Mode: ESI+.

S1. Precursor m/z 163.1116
72.937/0.14|79.054/0.07 (C6H7+ (loss of C5H8O))|81.070/0.09 (C6H9+ (loss of C5H6O))|90.948/0.12|91.054/0.06 (C7H7+ (loss of C4H8O))|93.070/0.18 (C7H9+ (loss of C4H6O))|
95.049/0.20 (C6H7O+ (loss of C5H8))|105.070/0.12 (C8H9+ (loss of C3H6O))|107.086/0.23 (C8H11+ (loss of C3H4O))|108.958/0.06|113.964/0.29|119.085/0.06 (C9H11+ (loss of C2H4O))|
121.064/0.09 (C8H9O+ (loss of C3H6))|121.101/0.25|131.974/0.19|135.117/0.12 (C10H15+ (loss of CO))|145.101/0.25 (C11H13+ (loss of H2O))|163.112/1.00 (precursor)
What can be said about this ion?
Composition C11H15O+; not identified further. Estimated probability 1.00. It comes off at 14.3 min.
Possible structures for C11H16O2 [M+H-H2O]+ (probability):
Dihydroactinidiolide, CC1(C)CCCC2(C)OC(=O)C=C12: 0.23
other: 0.77

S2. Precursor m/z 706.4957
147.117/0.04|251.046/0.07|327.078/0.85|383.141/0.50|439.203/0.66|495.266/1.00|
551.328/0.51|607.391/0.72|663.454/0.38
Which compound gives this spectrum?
Candidate ion formulas, none certain: C44H69NO4P+ 0.10. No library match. It comes off at 14.4 min.

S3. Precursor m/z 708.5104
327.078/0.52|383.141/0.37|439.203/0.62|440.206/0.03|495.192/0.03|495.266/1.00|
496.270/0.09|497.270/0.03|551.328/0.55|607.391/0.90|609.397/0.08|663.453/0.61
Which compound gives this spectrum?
Neutral losses: C2H7N to 663.453. Candidate ion formulas, none certain: C37H76NO7P2+ 0.24. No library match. It comes off at 14.6 min.

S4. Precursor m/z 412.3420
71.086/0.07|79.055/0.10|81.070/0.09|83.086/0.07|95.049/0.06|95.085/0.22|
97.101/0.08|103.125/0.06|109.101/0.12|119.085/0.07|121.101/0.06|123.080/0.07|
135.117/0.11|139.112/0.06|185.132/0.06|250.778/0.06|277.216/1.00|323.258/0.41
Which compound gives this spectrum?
Candidate ion formulas, none certain: C24H46NO4+ 0.58. Top candidate: [M+H]+ of C24H45NO4. If C24H46NO4+: assigned ions: 323.258 C20H35O3+, 185.132 C14H17+, 139.112 C9H15O+, 135.117 C10H15+, 123.080 C8H11O+, 119.085 C9H11+, 109.101 C8H13+, 97.101 C7H13+, 95.085 C7H11+, 95.049 C6H7O+, 83.086 C6H11+, 81.070 C6H9+, 79.055 C6H7+, 71.086 C5H11+. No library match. It comes off at 14.0 min.

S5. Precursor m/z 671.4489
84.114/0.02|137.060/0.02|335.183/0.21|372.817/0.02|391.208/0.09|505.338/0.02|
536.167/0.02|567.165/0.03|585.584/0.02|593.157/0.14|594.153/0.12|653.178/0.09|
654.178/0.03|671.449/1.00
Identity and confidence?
Best ion formula, uncertain: C38H64NaO8+. It comes off at 14.7 min.

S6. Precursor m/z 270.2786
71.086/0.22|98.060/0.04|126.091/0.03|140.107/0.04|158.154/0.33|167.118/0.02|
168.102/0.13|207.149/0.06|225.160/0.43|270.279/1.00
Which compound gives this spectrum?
Fragments with one fitting formula: 158.154 C9H20NO+, 71.086 C5H11+. No confident formula. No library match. It comes off at 14.1 min.

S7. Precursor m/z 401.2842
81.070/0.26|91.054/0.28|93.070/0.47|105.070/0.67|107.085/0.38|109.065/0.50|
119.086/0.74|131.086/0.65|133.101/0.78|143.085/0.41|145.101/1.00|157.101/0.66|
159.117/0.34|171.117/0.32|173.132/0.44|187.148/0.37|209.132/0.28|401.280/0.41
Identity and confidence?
Candidate ion formulas, none certain: C29H37O+ 0.85. If C29H37O+: assigned ions: 209.132 C16H17+, 187.148 C14H19+, 173.132 C13H17+, 171.117 C13H15+, 159.117 C12H15+, 157.101 C12H13+, 145.101 C11H13+, 143.085 C11H11+, 133.101 C10H13+, 131.086 C10H11+, 119.086 C9H11+, 109.065 C7H9O+, 107.085 C8H11+, 105.070 C8H9+, 93.070 C7H9+, 91.054 C7H7+, 81.070 C6H9+. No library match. It comes off at 13.9 min.

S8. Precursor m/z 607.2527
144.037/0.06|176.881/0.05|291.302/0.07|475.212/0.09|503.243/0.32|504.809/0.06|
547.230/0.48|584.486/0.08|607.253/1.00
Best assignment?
Neutral losses: C2H4O2 to 547.230, C5H8O4 to 475.212. No confident formula. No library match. It comes off at 15.3 min.

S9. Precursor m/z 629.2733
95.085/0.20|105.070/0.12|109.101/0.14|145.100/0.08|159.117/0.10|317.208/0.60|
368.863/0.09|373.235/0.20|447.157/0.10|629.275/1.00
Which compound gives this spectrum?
Best ion formula, uncertain: C36H38N4NaO5+. Another ion of the same compound would help confirm this. It comes off at 15.0 min.

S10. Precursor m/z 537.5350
281.294/0.39 (C18H37N2+)|282.278/1.00 (C18H36NO+)|282.309/0.04|299.305/0.23 (C18H39N2O+)|537.535/0.10 (precursor)
What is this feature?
Likely N-[2-(hexadecanoylamino)ethyl]hexadecanamide, CCCCCCCCCCCCCCCC(=O)NCCNC(=O)CCCCCCCCCCCCCCC or a close isomer (C34H68N2O2, [M+H]+). Class: Fatty Acyls. Estimated probability 0.73. It comes off at 14.9 min.
Possible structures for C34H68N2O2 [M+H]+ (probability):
N-[2-(hexadecanoylamino)ethyl]hexadecanamide, CCCCCCCCCCCCCCCC(=O)NCCNC(=O)CCCCCCCCCCCCCCC: 0.73
2-hexyl-N-[2-(2-hexyldecanoylamino)ethyl]decanamide, CCCCCCCCC(CCCCCC)C(=O)NCCNC(=O)C(CCCCCC)CCCCCCCC: 0.04
other: 0.23

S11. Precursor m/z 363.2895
81.070/0.10 (C6H9+)|93.070/0.05 (C7H9+)|95.085/0.08 (C7H11+)|105.070/0.04 (C8H9+)|107.086/0.06 (C8H11+)|109.065/0.07 (C7H9O+)|
109.101/0.05 (C8H13+)|119.086/0.04 (C9H11+)|121.101/0.04|123.080/0.45 (C8H11O+)|133.101/0.04 (C10H13+)|137.096/0.04 (C9H13O+)|
149.133/0.04 (C11H17+)|179.143/0.22 (C12H19O+ (loss of C11H20O2))|275.201/0.06 (C18H27O2+ (loss of C5H12O))|307.226/0.10 (C19H31O3+ (loss of C4H8))|331.262/0.06 (C22H35O2+ (loss of CH4O))|363.290/1.00 (precursor)
Annotation?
Tentatively methyl 11-(3,4-dimethyl-5-pentylfuran-2-yl)undec-10-enoate, CCCCCc1oc(C=CCCCCCCCCC(=O)OC)c(C)c1C or a related isomer (C23H38O3, [M+H]+). Estimated probability 0.55. It comes off at 14.0 min.
Possible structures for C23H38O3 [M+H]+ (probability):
methyl 11-(3,4-dimethyl-5-pentylfuran-2-yl)undec-10-enoate, CCCCCc1oc(C=CCCCCCCCCC(=O)OC)c(C)c1C: 0.55
other: 0.45

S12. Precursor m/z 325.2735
71.086/0.48 (C5H11+)|79.054/0.23 (C6H7+)|81.070/0.64 (C6H9+)|83.086/0.19 (C6H11+)|93.070/0.25 (C7H9+)|95.086/0.68 (C7H11+)|
97.101/0.28 (C7H13+)|99.080/0.43 (C6H11O+)|107.086/0.37 (C8H11+)|109.101/0.35 (C8H13+)|121.101/0.18|123.117/0.17 (C9H15+)|
125.096/0.25 (C8H13O+)|135.117/0.23 (C10H15+ (loss of C10H22O3))|147.117/0.38 (C11H15+ (loss of C9H22O3))|243.211/0.22 (C18H27+ (loss of C2H10O3))|261.221/0.37 (C18H29O+ (loss of C2H8O2))|279.231/1.00 (C18H31O2+ (loss of C2H6O))
Identity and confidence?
C20H37O3+; most likely C20H36O3 as [M+H]+. No structure assigned. Estimated probability 0.85. It comes off at 14.1 min.

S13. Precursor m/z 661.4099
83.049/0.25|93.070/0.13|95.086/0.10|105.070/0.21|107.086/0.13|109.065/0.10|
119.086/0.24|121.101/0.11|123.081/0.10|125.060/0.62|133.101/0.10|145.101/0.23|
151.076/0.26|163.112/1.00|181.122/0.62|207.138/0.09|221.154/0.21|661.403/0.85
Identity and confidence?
Candidate ion formulas, none certain: C41H57O7+ 0.71. Top candidate: [M+H]+ of C41H56O7. If C41H57O7+: fragment formulas: 221.154 C14H21O2+, 207.138 C13H19O2+, 181.122 C11H17O2+, 163.112 C11H15O+, 151.076 C9H11O2+, 145.101 C11H13+, 133.101 C10H13+, 125.060 C7H9O2+, 123.081 C8H11O+, 119.086 C9H11+, 109.065 C7H9O+, 107.086 C8H11+, 105.070 C8H9+, 95.086 C7H11+, 93.070 C7H9+, 83.049 C5H7O+. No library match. It comes off at 14.8 min.

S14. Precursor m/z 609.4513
79.054/0.42 (C6H7+)|81.070/0.49 (C6H9+)|91.054/0.50 (C7H7+)|93.070/0.52 (C7H9+)|95.085/0.31 (C7H11+)|105.070/0.40 (C8H9+)|
107.085/0.32 (C8H11+)|109.101/0.15 (C8H13+)|117.070/0.21 (C9H9+)|119.086/0.32 (C9H11+)|121.101/0.24|131.086/0.25 (C10H11+)|
133.101/0.25 (C10H13+)|145.101/0.15 (C11H13+)|219.174/1.00 (C15H23O+)|275.200/0.29 (C18H27O2+)|591.257/0.18|609.449/0.35 (precursor)
Identity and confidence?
Best ion formula, uncertain: C39H61O5+. It comes off at 14.5 min.

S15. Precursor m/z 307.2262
79.054/0.44 (C6H7+)|81.070/0.98 (C6H9+)|91.054/0.26 (C7H7+)|93.070/0.50 (C7H9+)|95.049/0.27 (C6H7O+)|95.086/1.00 (C7H11+)|
105.070/0.31 (C8H9+)|107.086/0.39 (C8H11+)|109.101/0.42 (C8H13+ (loss of C11H18O3))|119.086/0.32 (C9H11+ (loss of C10H20O3))|121.101/0.50|131.086/0.22 (C10H11+ (loss of C9H20O3))|
133.101/0.28 (C10H13+ (loss of C9H18O3))|135.080/0.26 (C9H11O+ (loss of C10H20O2))|139.112/0.27 (C9H15O+ (loss of C10H16O2))|151.112/0.21 (C10H15O+ (loss of C9H16O2))|275.200/0.69 (C18H27O2+ (loss of CH4O))|307.225/0.34 (precursor)
What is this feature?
Tentatively the lipid MG 16:3 (C19H32O4, [M+H-H2O]+). Estimated probability 0.57. It comes off at 13.5 min.

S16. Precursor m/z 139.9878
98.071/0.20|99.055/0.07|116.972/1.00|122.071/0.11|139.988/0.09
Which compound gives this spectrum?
Reads as inorganic or metal-containing ion. A better scan would help confirm this. Estimated probability 0.78. It comes off at 14.7 min.

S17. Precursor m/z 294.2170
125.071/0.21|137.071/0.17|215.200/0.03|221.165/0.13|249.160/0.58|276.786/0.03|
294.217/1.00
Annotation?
Neutral losses: C2H7N to 249.160. Candidate ion formulas, none certain: C16H28N3O2+ 0.77. If C16H28N3O2+: fragments: 249.160 C14H21N2O2+, 221.165 C13H21N2O+, 137.071 C7H9N2O+, 125.071 C6H9N2O+. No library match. It comes off at 14.9 min.

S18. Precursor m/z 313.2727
71.086/0.10 (C5H11+)|81.070/0.07 (C6H9+)|83.086/0.09 (C6H11+)|85.101/0.13 (C6H13+)|95.086/0.15 (C7H11+)|109.101/0.08 (C8H13+)|
202.029/0.06|232.134/0.08|257.247/0.07 (C16H33O2+ (loss of C3H4O))|313.272/1.00 (precursor)
What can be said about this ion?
Likely the lipid MG 16:0 (C19H38O4, [M+H-H2O]+). Estimated probability 0.76. It comes off at 15.2 min.

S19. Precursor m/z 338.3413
71.086/0.23 (C5H11+)|81.070/0.38 (C6H9+)|83.086/0.66 (C6H11+)|93.070/0.22 (C7H9+)|95.085/0.43 (C7H11+)|97.065/0.16 (C6H9O+)|
97.101/0.57 (C7H13+)|100.076/0.19 (C5H10NO+)|107.085/0.19 (C8H11+)|109.101/0.27 (C8H13+)|111.117/0.25 (C8H15+)|114.091/0.20 (C6H12NO+)|
121.101/0.25|135.117/0.28 (C10H15+)|149.133/0.22 (C11H17+ (loss of C11H27NO))|303.304/0.36 (C22H39+ (loss of H2O + NH3))|321.315/0.43 (C22H41O+ (loss of NH3))|338.341/1.00 (precursor)
Annotation?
C22H44NO+; most likely C22H43NO as [M+H]+. No structure assigned. Estimated probability 0.98. It comes off at 14.3 min.

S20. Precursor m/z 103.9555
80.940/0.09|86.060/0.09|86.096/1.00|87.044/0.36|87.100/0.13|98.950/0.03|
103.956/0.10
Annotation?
No confident formula. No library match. It comes off at 14.2 min.

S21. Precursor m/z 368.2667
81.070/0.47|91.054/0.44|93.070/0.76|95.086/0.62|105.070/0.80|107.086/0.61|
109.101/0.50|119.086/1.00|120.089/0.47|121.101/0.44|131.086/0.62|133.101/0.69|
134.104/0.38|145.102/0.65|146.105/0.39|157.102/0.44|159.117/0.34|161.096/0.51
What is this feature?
Fragments with one fitting formula: 159.117 C12H15+, 157.102 C12H13+, 145.102 C11H13+, 133.101 C10H13+, 131.086 C10H11+, 119.086 C9H11+, 109.101 C8H13+, 107.086 C8H11+, 105.070 C8H9+, 95.086 C7H11+, 93.070 C7H9+, 91.054 C7H7+, 81.070 C6H9+. Often a marker: 91.054 (benzyl or tropylium); isomers are possible. No confident formula. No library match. It comes off at 13.5 min.

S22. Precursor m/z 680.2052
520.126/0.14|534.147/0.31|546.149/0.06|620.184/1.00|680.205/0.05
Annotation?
Neutral losses: C2H4O2 to 620.184, C6H10O4 to 534.147. No confident formula. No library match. It comes off at 15.2 min.

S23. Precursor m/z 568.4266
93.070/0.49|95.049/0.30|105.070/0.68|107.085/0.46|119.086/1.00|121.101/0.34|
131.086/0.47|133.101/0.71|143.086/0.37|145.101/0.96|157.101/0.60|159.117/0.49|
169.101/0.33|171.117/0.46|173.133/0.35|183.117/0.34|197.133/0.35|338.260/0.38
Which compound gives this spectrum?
Fragments with one fitting formula: 173.133 C13H17+, 171.117 C13H15+, 169.101 C13H13+, 159.117 C12H15+, 157.101 C12H13+, 145.101 C11H13+, 143.086 C11H11+, 133.101 C10H13+, 131.086 C10H11+, 119.086 C9H11+, 107.085 C8H11+, 105.070 C8H9+, 95.049 C6H7O+, 93.070 C7H9+. Candidate ion formulas, none certain: C36H59NO2P+ 0.11. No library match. It comes off at 13.7 min.

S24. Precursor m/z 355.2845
79.054/0.22 (C6H7+)|81.070/1.00 (C6H9+)|83.086/0.41 (C6H11+)|93.070/0.33 (C7H9+)|95.086/0.84 (C7H11+)|97.101/0.26 (C7H13+)|
107.085/0.23 (C8H11+)|109.101/0.60 (C8H13+)|121.101/0.40|123.117/0.28 (C9H15+)|133.101/0.27 (C10H13+)|135.117/0.24 (C10H15+)|
161.133/0.23 (C12H17+ (loss of C9H22O4))|163.148/0.22 (C12H19+ (loss of C9H20O4))|245.226/0.60 (C18H29+ (loss of C3H10O4))|263.237/0.65 (C18H31O+ (loss of C3H8O3))|337.273/0.35 (C21H37O3+ (loss of H2O))|355.283/0.38 (precursor)
What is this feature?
C21H39O4+; most likely C21H38O4 as [M+H]+. No structure assigned. Estimated probability 0.96. It comes off at 13.5 min.

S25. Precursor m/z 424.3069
79.055/0.13 (C6H7+)|81.070/0.18 (C6H9+)|93.070/0.16 (C7H9+)|95.086/0.18 (C7H11+)|97.101/0.14 (C7H13+)|102.055/0.16 (C4H8NO2+)|
107.086/0.12 (C8H11+)|109.101/0.17 (C8H13+)|125.096/0.12 (C8H13O+)|147.117/0.10 (C11H15+)|151.112/0.10 (C10H15O+)|240.196/0.10 (C14H26NO2+ (loss of C10H16O3))|
277.216/0.42 (C18H29O2+ (loss of C6H13NO3))|332.259/0.13 (C21H34NO2+ (loss of C3H8O3))|350.270/0.28 (C21H36NO3+ (loss of C3H6O2))|378.301/0.46 (C23H40NO3+ (loss of CH2O2))|406.337/0.12|424.306/1.00 (precursor)
Which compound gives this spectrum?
Best ion formula, uncertain: C24H42NO5+. Estimated probability 0.83. It comes off at 14.0 min.

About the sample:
Organism: Solanum lycopersicum
MS platform: Q Exactive
This injection: method: Scherzo column, positive ESI, Q Exactive; material: Seedling; time: 48h; extract: methanol-water (1:1)
Study: Tomato Endophyte Positive Mode
MassIVE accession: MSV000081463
